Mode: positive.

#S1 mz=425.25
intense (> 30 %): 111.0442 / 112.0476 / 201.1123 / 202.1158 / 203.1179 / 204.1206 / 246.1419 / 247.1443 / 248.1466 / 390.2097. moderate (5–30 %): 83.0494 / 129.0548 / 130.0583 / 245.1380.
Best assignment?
Small ions: 129.0548 C6H9O3+, 111.0442 C6H7O2+, 83.0494 C5H7O+. Elutes at 8.1 min.

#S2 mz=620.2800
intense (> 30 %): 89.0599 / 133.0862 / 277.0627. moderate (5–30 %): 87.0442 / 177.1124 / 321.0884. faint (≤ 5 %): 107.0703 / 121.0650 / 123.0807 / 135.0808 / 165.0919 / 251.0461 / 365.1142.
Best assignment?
Small ions: 133.0862 C6H13O3+, 89.0599 C4H9O2+, 87.0442 C4H7O2+. Possible markers: 133.0862 (polyethylene glycol unit), 89.0599 (polyethylene glycol unit). Elutes at 8.2 min.

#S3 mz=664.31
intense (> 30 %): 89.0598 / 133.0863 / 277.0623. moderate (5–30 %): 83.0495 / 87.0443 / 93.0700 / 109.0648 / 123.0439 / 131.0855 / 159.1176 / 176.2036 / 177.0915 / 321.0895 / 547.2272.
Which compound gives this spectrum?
Small ions: 133.0863 C6H13O3+, 131.0855 C10H11+, 123.0439 C7H7O2+, 109.0648 C7H9O+, 93.0700 C7H9+, 89.0598 C4H9O2+, 87.0443 C4H7O2+, 83.0495 C5H7O+. Possible markers: 133.0863 (polyethylene glycol unit), 89.0598 (polyethylene glycol unit). Elutes at 8.2 min.

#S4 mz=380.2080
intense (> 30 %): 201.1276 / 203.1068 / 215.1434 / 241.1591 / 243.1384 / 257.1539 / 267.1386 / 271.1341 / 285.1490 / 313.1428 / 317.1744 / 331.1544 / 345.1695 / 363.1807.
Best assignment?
Not annotated. Elutes at 8.5 min.

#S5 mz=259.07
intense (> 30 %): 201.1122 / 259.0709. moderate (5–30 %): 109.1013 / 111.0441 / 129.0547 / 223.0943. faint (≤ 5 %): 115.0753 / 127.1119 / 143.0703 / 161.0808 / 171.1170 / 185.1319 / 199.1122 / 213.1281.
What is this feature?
Small ions: 143.0703 C7H11O3+, 129.0547 C6H9O3+, 111.0441 C6H7O2+. Elutes at 8.7 min.

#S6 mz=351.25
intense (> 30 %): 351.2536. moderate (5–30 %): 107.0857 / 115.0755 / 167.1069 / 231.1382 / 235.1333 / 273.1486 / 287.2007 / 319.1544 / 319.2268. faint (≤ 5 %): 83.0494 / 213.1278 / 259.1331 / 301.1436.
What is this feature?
Small ions: 115.0755 C6H11O2+, 107.0857 C8H11+, 83.0494 C5H7O+. Elutes at 8.7 min.

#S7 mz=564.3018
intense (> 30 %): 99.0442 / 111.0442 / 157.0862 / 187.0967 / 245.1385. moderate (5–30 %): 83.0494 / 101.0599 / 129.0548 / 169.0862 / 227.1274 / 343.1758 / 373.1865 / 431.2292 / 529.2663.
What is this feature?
Small ions: 169.0862 C9H13O3+, 157.0862 C8H13O3+, 129.0548 C6H9O3+, 111.0442 C6H7O2+, 101.0599 C5H9O2+, 99.0442 C5H7O2+, 83.0494 C5H7O+. Elutes at 8.8 min.

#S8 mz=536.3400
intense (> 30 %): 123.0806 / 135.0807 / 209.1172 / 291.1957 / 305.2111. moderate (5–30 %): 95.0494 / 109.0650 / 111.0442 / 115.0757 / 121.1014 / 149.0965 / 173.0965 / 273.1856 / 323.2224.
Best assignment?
Small ions: 149.0965 C10H13O+, 135.0807 C9H11O+, 123.0806 C8H11O+, 121.1014 C9H13+, 115.0757 C6H11O2+, 111.0442 C6H7O2+, 109.0650 C7H9O+, 95.0494 C6H7O+. Elutes at 8.9 min.

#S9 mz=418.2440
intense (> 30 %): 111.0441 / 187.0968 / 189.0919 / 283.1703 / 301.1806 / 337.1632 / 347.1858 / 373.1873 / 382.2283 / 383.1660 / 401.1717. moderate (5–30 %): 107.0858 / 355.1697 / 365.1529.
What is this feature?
Small ions: 111.0441 C6H7O2+, 107.0858 C8H11+. Elutes at 9.0 min.

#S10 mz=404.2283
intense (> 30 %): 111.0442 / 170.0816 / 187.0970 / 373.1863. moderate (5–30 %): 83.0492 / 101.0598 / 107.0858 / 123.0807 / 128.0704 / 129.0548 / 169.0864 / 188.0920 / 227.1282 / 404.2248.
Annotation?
Small ions: 170.0816 C8H12NO3+, 169.0864 C9H13O3+, 129.0548 C6H9O3+, 128.0704 C6H10NO2+, 123.0807 C8H11O+, 111.0442 C6H7O2+, 107.0858 C8H11+, 101.0598 C5H9O2+, 83.0492 C5H7O+. Elutes at 9.0 min.

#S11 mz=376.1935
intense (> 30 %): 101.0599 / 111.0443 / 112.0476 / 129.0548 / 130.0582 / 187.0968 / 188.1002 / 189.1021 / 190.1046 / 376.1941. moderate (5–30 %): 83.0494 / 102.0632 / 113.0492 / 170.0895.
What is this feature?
Small ions: 129.0548 C6H9O3+, 111.0443 C6H7O2+, 101.0599 C5H9O2+, 83.0494 C5H7O+. Elutes at 9.0 min.

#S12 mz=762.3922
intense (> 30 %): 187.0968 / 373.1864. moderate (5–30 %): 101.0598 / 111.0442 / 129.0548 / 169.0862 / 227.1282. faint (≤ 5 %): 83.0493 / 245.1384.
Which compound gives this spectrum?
Small ions: 169.0862 C9H13O3+, 129.0548 C6H9O3+, 111.0442 C6H7O2+, 101.0598 C5H9O2+. Elutes at 9.1 min.

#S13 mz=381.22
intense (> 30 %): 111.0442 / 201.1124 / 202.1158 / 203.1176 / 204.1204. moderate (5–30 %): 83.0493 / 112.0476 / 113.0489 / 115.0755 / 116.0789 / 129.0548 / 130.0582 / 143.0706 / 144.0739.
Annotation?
Small ions: 143.0706 C7H11O3+, 129.0548 C6H9O3+, 115.0755 C6H11O2+, 111.0442 C6H7O2+, 83.0493 C5H7O+. Elutes at 9.2 min.

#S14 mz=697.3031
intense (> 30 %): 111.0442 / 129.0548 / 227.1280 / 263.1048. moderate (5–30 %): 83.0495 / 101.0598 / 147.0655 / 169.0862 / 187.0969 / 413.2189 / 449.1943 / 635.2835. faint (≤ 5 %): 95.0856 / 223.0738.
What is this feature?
Small ions: 169.0862 C9H13O3+, 147.0655 C6H11O4+, 129.0548 C6H9O3+, 111.0442 C6H7O2+, 101.0598 C5H9O2+, 83.0495 C5H7O+. Elutes at 9.3 min.

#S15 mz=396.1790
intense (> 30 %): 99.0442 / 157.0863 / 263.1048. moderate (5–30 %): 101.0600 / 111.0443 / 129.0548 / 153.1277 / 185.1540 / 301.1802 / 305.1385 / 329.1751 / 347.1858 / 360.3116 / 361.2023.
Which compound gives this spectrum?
Small ions: 157.0863 C8H13O3+, 153.1277 C10H17O+, 129.0548 C6H9O3+, 111.0443 C6H7O2+, 101.0600 C5H9O2+, 99.0442 C5H7O2+. Elutes at 9.4 min.

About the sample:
Source given for the study: environmental samples
Mass spectrometer: Q Exactive
This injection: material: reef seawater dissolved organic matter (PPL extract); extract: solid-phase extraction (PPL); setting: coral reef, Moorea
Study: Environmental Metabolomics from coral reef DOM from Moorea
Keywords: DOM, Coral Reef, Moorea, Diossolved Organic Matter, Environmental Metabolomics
